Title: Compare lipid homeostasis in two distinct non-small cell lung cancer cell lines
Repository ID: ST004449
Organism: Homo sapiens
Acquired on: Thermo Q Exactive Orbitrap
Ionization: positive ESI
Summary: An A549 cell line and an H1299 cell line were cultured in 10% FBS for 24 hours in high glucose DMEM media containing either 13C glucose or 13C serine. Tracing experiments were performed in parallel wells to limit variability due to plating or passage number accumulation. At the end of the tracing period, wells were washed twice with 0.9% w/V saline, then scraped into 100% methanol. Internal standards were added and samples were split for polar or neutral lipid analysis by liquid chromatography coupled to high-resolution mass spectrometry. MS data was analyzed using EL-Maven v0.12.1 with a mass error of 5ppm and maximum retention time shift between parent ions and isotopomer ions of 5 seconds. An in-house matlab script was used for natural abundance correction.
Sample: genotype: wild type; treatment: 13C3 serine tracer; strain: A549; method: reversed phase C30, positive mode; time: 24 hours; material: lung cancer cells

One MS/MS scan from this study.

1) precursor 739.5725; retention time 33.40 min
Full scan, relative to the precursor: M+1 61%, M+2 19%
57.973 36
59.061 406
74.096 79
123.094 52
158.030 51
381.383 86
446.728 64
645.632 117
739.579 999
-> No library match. No confident formula. Low-mass fragments fit 74.096 C4H12N+, 59.061 C2H7N2+.
